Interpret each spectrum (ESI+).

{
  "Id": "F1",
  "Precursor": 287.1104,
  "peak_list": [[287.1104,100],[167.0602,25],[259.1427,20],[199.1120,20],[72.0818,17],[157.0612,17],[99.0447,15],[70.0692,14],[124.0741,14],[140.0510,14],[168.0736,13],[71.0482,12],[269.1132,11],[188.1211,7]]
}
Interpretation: Fragments with one fitting formula: 99.0447 C5H7O2+, 72.0818 C4H10N+. No formula scored well. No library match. It comes off at 321 s.

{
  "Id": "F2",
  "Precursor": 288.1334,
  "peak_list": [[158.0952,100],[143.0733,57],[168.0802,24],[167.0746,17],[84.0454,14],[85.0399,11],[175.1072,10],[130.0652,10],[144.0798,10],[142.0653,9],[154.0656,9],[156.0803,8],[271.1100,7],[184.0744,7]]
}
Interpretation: Fragments: 168.0802 C12H10N+, 84.0454 C4H6NO+. Ion formula C15H18N3O3+; adduct and structure open. It comes off at 326 s.

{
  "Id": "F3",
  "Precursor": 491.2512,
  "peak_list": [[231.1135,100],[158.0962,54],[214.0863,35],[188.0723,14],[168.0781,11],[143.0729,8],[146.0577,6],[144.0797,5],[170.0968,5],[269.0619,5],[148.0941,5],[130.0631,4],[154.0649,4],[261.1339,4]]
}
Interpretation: Fragments with one fitting formula: 170.0968 C12H12N+, 158.0962 C11H12N+. No formula scored well. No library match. It comes off at 333 s.

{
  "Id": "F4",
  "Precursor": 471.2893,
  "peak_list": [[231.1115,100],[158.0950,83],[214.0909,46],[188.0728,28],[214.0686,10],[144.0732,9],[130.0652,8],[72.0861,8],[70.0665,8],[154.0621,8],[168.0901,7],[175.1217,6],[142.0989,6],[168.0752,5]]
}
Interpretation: Fragments with one fitting formula: 130.0652 C9H8N+. No formula scored well. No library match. It comes off at 329 s.

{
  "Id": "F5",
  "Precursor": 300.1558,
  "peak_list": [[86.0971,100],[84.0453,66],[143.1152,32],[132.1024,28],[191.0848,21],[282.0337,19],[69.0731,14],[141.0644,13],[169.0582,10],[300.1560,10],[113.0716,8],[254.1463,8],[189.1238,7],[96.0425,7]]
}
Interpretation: Fragments with one fitting formula: 113.0716 C5H9N2O+, 86.0971 C5H12N+, 84.0453 C4H6NO+. No formula scored well. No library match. It comes off at 320 s.

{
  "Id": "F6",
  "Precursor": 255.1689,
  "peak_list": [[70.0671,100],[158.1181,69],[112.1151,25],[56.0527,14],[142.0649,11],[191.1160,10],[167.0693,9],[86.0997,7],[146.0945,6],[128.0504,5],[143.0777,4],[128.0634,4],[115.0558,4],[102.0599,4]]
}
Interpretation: No formula scored well. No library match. It comes off at 328 s.

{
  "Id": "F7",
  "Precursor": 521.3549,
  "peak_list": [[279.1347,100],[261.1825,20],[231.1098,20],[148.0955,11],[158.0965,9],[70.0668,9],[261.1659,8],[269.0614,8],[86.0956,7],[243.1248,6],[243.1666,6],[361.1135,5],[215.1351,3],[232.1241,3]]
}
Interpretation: Fragments with one fitting formula: 158.0965 C11H12N+, 86.0956 C5H12N+. No formula scored well. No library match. It comes off at 330 s.

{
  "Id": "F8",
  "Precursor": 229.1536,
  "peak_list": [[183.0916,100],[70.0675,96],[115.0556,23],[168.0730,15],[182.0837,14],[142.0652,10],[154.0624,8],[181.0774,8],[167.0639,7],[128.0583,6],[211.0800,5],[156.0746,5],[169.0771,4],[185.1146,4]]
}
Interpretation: Tentative composition C11H21N2O3+. Possibly formed in the source. Some main peaks are unassigned, so the spectrum may be mixed. It comes off at 333 s.

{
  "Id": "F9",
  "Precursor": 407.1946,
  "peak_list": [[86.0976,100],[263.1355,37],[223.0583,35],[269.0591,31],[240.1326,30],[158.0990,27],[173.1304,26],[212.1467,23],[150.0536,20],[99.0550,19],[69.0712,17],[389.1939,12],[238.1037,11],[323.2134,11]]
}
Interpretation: Fragments with one fitting formula: 99.0550 C4H7N2O+, 86.0976 C5H12N+. No formula scored well. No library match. It comes off at 326 s.

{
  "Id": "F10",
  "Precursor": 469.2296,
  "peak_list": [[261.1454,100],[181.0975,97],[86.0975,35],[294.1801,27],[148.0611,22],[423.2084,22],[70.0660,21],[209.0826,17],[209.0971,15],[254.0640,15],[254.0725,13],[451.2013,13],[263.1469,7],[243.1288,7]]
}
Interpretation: Main product ions: 294.1801 C15H24N3O3+, 261.1454 C11H21N2O5+, 181.0975 C9H13N2O2+, 148.0611 C5H10NO4+, 86.0975 C5H12N+, 70.0660 C4H8N+. Likely formula C21H32N4O8 ([M+H]+, ion C21H33N4O8+). Likely class: Polypeptides. It comes off at 320 s.
Candidates for C21H32N4O8 [M+H]+, with the chance of each: CC(C)CC(NC(=O)C1CCCN1C(=O)C1CCC(=O)N1)C(=O)NC(CCC(=O)O)C(=O)O (in silico): 8%; CCC(C)C(NC(=O)C1CCCN1C(=O)C1CCC(=O)N1)C(=O)NC(CCC(=O)O)C(=O)O (in silico): 3%; other: 89%

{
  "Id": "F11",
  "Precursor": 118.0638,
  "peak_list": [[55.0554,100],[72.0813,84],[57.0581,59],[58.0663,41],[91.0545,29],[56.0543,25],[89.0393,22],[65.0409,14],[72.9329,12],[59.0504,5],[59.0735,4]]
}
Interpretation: Losses from the precursor: HCN to 91.0545. Fragments with one fitting formula: 91.0545 C7H7+, 59.0504 C3H7O+, 55.0554 C4H7+. No formula scored well. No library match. It comes off at 332 s.

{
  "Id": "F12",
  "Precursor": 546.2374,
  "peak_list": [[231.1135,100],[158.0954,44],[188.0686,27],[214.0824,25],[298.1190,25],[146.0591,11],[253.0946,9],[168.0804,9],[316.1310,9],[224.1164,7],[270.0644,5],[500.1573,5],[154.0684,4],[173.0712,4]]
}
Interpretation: Assigned ions: 231.1135 C13H15N2O2+, 214.0824 C8H12N3O4+. Likely formula C29H31N5O6 ([M+H]+, ion C29H32N5O6+). It comes off at 333 s.

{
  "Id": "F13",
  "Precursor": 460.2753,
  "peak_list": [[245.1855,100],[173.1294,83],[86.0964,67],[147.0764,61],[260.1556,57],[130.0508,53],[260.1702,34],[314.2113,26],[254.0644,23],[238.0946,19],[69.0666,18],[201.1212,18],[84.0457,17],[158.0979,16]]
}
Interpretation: Peaks explained: 260.1702 C10H22N5O3+, 245.1855 C12H25N2O3+, 173.1294 C8H17N2O2+, 147.0764 C5H11N2O3+, 130.0508 C5H8NO3+, 86.0964 C5H12N+. Likely formula C20H37N5O7 ([M+H]+, ion C20H38N5O7+). It comes off at 324 s.

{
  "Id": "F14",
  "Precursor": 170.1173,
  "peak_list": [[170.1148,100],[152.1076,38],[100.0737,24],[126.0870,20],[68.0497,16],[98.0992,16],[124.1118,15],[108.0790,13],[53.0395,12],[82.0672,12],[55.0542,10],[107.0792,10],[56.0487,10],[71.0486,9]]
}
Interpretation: Losses from the precursor: H2O to 152.1076, CH2O2 to 124.1118. Fragments with one fitting formula: 124.1118 C8H14N+, 68.0497 C4H6N+, 56.0487 C3H6N+, 55.0542 C4H7+, 53.0395 C4H5+. No formula scored well. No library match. It comes off at 323 s.

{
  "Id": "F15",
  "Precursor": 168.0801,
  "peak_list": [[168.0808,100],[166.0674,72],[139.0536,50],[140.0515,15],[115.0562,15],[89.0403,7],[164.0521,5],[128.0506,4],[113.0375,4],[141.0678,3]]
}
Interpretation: Ion formula C12H10N+; adduct and structure open. Possibly formed in the source. It comes off at 328 s.

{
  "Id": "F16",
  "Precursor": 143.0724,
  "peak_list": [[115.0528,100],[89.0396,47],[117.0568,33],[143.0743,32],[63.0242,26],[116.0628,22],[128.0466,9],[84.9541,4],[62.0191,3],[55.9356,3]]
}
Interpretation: Losses from the precursor: HCN to 116.0628. Fragments with one fitting formula: 89.0396 C7H5+. No formula scored well. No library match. It comes off at 327 s.

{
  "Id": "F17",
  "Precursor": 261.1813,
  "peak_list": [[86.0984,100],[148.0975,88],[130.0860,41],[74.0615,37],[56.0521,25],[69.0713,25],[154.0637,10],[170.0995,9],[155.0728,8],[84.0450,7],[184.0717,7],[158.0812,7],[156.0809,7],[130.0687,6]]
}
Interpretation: Fragments with one fitting formula: 148.0975 C6H14NO3+, 84.0450 C4H6NO+. No formula scored well. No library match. It comes off at 331 s.

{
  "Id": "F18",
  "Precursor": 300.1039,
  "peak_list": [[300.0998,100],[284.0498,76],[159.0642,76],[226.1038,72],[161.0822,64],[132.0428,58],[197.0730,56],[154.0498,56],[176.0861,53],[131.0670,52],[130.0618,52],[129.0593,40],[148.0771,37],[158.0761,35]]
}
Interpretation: Losses from the precursor: C2H2O3 to 226.1038. Tentative composition C16H15N2O4+. The selected precursor is its M+1 isotope peak. It comes off at 332 s.

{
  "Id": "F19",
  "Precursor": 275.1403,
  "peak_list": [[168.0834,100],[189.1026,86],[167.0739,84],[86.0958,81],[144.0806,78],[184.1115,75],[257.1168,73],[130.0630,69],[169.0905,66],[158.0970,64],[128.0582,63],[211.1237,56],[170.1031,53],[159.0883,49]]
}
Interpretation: Losses from the precursor: CH2O2 + H2O to 211.1237. Tentative composition C15H19N2O3+. The call may need more than this one scan. It comes off at 324 s.

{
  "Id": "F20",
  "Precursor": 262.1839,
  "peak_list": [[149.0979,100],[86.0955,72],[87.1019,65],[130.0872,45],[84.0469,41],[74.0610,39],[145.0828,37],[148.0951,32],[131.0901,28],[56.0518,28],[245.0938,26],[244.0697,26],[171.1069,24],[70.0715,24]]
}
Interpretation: Fragments with one fitting formula: 130.0872 C6H12NO2+, 86.0955 C5H12N+, 74.0610 C3H8NO+. No formula scored well. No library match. It comes off at 331 s.

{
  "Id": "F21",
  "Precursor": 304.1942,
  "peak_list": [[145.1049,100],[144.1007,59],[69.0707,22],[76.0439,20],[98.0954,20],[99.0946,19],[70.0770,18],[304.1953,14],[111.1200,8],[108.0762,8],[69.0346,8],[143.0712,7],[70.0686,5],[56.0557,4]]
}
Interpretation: Fragments with one fitting formula: 143.0712 C7H11O3+, 98.0954 C6H12N+, 69.0707 C5H9+, 69.0346 C4H5O+. No formula scored well. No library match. It comes off at 332 s.

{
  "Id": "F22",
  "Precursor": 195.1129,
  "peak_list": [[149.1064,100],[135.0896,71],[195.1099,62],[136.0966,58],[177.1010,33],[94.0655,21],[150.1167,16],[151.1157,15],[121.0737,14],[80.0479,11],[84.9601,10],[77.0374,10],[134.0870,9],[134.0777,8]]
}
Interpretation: Fragments with one fitting formula: 94.0655 C6H8N+. No formula scored well. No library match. It comes off at 321 s.

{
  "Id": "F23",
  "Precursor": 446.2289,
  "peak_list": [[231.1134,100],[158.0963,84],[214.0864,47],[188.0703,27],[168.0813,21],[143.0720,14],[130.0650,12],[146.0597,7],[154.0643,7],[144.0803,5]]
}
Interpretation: Formula candidates: C21H37NO7P+ (91% of fragment height). Top candidate: [M+H]+ of C21H36NO7P. If C21H37NO7P+: main product ions: 231.1134 C11H20O3P+, 214.0864 C13H12NO2+, 188.0703 C11H10NO2+, 158.0963 C11H12N+. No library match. It comes off at 327 s.

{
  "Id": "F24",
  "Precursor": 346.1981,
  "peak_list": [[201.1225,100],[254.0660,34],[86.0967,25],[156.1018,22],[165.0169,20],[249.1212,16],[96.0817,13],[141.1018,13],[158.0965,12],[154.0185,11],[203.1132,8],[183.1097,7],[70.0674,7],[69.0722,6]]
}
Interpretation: Fragments with one fitting formula: 96.0817 C6H10N+, 86.0967 C5H12N+. No formula scored well. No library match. It comes off at 327 s.

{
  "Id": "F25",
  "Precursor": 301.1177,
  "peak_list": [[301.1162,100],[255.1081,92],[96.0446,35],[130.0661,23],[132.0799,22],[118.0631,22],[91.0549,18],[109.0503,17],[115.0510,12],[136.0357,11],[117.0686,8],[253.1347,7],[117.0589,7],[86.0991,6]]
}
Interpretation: Fragments: 132.0799 C9H10N+, 130.0661 C9H8N+, 96.0446 C5H6NO+. Likely formula C16H17N2O4 ([M]+, ion C16H17N2O4+). It comes off at 328 s.
Candidates for C16H17N2O4 [M]+, with the chance of each: O=C(C[n+]1cccc(O)c1)NC(Cc1ccccc1)C(=O)O (in silico): 20%; other: 80%

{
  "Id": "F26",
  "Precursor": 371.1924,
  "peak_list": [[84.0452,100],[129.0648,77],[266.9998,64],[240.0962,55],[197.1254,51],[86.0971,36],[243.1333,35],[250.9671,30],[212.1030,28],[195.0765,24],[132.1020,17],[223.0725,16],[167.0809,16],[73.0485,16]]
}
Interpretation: Fragments with one fitting formula: 86.0971 C5H12N+, 84.0452 C4H6NO+. No formula scored well. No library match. It comes off at 321 s.

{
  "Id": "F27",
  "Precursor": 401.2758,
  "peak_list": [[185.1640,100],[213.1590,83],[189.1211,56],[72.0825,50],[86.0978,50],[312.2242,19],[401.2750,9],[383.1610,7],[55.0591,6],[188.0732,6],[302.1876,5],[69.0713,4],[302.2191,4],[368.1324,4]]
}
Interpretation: Tentative composition C19H37N4O5+. The call may need more than this one scan. It comes off at 332 s.

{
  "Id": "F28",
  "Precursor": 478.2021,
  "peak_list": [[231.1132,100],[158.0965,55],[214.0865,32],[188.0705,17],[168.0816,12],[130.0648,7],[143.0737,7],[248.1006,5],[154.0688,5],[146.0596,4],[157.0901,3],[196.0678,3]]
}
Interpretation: Fragments with one fitting formula: 158.0965 C11H12N+, 130.0648 C9H8N+. No formula scored well. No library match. It comes off at 331 s.

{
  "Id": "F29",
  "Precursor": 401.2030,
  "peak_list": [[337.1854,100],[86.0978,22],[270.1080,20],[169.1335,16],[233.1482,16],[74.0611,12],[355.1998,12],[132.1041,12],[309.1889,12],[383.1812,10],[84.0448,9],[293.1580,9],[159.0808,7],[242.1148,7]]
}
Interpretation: Losses from the precursor: CH2O2 to 355.1998. Tentative composition C17H29N4O7+. Another ion of the same compound would help confirm this. It comes off at 321 s.

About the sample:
Source given for the study: vinegar
MS platform: Agilent 5977B,  TripleTOF5600
Material: commercial vinegar
Title: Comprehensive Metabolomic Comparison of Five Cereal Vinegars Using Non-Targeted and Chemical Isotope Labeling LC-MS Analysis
Tags: GC-MS, LC-MS
